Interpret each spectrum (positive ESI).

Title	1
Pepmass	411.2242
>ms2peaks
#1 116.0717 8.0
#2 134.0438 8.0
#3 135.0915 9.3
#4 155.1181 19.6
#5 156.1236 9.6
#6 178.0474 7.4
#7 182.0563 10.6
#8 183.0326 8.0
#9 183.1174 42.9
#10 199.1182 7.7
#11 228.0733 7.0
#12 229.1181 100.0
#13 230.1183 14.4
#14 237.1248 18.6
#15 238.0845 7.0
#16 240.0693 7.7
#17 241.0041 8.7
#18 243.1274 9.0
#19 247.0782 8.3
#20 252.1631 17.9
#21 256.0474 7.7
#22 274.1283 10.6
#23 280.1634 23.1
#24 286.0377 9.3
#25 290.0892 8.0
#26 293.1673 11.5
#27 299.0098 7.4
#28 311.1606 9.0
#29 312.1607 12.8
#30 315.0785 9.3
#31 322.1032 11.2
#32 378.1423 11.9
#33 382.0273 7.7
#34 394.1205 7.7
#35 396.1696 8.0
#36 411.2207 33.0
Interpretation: Fragments with one fitting formula: 155.1181 C8H15N2O+, 135.0915 C8H11N2+. RT = 125 s

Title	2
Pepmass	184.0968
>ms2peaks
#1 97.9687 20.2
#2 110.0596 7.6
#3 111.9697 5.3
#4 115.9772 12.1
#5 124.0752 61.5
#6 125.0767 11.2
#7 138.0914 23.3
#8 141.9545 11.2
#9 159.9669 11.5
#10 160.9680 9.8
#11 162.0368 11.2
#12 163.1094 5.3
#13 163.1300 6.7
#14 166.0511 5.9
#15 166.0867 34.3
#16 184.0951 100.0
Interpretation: Ion C9H14NO3+, likely [M+H]+ of C9H13NO3; structure open. A better scan would help confirm this. RT = 142 s.
Candidates for C9H13NO3 [M+H]+, with the chance of each: CC1(C)OC(=O)C2C(=O)NCCC21 (6%) | O=C(O)CC12CCCN1C(=O)CC2 (in silico) (4%) | not listed (90%)
Assigned peaks: m/z 110.0596 C6H8NO+ loss of C3H6O2 | m/z 124.0752 C7H10NO+ loss of C2H4O2 | m/z 138.0914 C8H12NO+ loss of CH2O2 | m/z 166.0867 C9H12NO2+ loss of H2O | m/z 184.0951 C9H14NO3+ (precursor)

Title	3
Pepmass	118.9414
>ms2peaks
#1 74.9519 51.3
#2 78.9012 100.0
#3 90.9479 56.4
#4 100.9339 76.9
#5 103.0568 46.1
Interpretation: Reads as inorganic or metal-containing ion. RT = 72 s

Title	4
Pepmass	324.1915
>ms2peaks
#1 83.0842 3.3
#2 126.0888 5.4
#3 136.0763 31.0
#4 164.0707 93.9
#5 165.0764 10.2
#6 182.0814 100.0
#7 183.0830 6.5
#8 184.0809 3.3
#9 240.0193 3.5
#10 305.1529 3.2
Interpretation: Tentative composition C16H26N3O4+. RT = 136 s.
Assigned peaks: m/z 136.0763 C8H10NO+ | m/z 164.0707 C9H10NO2+ | m/z 182.0814 C9H12NO3+

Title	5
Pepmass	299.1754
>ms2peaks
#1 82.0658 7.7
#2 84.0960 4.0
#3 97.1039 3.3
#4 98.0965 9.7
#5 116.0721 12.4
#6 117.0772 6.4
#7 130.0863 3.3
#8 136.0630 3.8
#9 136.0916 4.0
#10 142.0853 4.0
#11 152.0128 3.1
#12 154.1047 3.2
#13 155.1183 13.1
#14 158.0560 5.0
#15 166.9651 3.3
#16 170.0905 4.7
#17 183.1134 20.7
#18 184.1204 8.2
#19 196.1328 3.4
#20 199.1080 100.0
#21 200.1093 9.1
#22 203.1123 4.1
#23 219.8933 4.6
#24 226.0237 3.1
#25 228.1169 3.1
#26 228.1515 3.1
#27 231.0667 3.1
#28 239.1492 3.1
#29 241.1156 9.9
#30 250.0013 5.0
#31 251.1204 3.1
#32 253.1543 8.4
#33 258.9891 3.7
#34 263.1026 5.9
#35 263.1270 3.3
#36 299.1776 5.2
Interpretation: Tentative composition C18H23N2O2+. RT = 123 s

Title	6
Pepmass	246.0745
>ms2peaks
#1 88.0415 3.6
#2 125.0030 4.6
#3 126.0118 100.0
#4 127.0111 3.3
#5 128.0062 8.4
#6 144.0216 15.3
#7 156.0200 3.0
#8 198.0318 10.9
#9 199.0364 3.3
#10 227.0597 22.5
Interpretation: Probably not a sample metabolite as such: iron adduct ion, FeC10H22OS+. RT = 54 s

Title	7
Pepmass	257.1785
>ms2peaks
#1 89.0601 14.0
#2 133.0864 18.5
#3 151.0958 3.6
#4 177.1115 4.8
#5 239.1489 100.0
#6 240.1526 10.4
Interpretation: Unassigned. RT = 132 s

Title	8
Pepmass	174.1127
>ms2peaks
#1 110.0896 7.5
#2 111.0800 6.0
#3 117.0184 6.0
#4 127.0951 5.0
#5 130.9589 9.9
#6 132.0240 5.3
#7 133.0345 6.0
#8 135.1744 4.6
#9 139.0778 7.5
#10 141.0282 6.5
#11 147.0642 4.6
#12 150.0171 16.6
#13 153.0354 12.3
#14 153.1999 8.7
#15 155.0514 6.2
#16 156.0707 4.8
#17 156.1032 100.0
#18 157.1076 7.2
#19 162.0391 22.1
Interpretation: Composition C8H16NO3+; not identified further. RT = 136 s

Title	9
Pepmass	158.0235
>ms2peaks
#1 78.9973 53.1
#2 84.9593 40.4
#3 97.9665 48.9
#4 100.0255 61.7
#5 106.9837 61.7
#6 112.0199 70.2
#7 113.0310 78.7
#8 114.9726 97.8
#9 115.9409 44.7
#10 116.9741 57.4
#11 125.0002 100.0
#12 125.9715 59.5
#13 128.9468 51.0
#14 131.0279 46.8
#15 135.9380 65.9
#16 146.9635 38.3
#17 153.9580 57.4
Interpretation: Reads as inorganic or metal-containing ion. RT = 86 s

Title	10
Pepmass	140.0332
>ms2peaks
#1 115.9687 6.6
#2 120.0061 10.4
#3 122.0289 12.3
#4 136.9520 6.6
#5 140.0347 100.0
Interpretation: Tentative composition C6H6NO3+. A better scan would help confirm this. RT = 41 s

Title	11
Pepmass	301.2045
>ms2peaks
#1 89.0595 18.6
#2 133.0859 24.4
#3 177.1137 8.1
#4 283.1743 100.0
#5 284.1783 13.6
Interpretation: Fragments with one fitting formula: 89.0595 C4H9O2+. RT = 143 s

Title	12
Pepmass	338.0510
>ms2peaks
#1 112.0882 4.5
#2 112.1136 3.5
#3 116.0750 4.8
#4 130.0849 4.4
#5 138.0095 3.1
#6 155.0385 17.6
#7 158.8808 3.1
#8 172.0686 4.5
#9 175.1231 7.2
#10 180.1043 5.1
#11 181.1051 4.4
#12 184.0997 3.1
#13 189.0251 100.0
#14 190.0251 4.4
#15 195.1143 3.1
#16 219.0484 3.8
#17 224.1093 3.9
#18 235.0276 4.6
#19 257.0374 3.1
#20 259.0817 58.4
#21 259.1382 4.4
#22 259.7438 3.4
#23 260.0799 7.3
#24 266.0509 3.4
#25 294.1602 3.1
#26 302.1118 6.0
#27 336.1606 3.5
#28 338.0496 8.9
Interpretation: [M+H]+ of C8H15N7O2S3; best candidate, uncertain: famotidine, NC(N)=Nc1nc(CSCCC(N)=NS(N)(=O)=O)cs1. A better scan would help confirm this. RT = 126 s.
Candidates for C8H15N7O2S3 [M+H]+, with the chance of each: famotidine, NC(N)=Nc1nc(CSCCC(N)=NS(N)(=O)=O)cs1 (54%) | NOS(=O)N=C(N)CCSCc1csc(N=C(N)N)n1 (3%) | not listed (43%)
Assigned peaks: m/z 155.0385 C5H7N4S+ | m/z 189.0251 C5H9N4S2+ | m/z 338.0496 C8H16N7O2S3+ (precursor)

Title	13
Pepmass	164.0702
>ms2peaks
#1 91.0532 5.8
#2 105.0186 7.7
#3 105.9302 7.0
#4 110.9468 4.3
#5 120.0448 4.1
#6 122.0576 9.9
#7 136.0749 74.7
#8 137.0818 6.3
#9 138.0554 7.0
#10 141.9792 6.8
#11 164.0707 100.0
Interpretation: Composition C9H10NO2+; not identified further. A better scan would help confirm this. RT = 138 s.
Assigned peaks: m/z 91.0532 C7H7+ loss of C2H3NO2 | m/z 120.0448 C7H6NO+ loss of C2H4O | m/z 136.0749 C8H10NO+ loss of CO | m/z 138.0554 C7H8NO2+ loss of C2H2 | m/z 164.0707 C9H10NO2+ (precursor)

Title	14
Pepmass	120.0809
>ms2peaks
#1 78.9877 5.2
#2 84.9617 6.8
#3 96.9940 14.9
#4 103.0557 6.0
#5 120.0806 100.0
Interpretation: Tentative composition C8H10N+. RT = 62 s

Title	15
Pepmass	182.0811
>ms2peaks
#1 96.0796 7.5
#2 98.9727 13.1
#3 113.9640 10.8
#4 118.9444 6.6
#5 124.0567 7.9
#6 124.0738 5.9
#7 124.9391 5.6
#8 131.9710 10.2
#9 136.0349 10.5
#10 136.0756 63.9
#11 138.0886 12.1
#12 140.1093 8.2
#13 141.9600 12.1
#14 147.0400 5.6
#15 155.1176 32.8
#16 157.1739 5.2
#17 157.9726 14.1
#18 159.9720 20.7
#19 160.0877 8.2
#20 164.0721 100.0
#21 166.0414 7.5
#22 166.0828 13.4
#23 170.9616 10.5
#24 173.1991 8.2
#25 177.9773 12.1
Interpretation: Ion C9H12NO3+, likely [M+H]+ of C9H11NO3; structure open. RT = 135 s

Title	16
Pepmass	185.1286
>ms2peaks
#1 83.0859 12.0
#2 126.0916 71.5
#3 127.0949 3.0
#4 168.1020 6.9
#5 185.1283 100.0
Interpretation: Ion C9H17N2O2+, likely [M+H]+ of C9H16N2O2; structure open. RT = 146 s.
Assigned peaks: m/z 83.0859 C6H11+ | m/z 126.0916 C7H12NO+ loss of C2H5NO | m/z 168.1020 C9H14NO2+ loss of NH3 | m/z 185.1283 C9H17N2O2+ (precursor)

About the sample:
Organism or sample type: Homo sapiens
Acquired on: maXis impact HD
Extract: 90% ethanol-water
Method: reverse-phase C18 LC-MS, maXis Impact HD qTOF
Material: stool (fecal swab)
Title: American Gut Phase 1 - Metabolomics
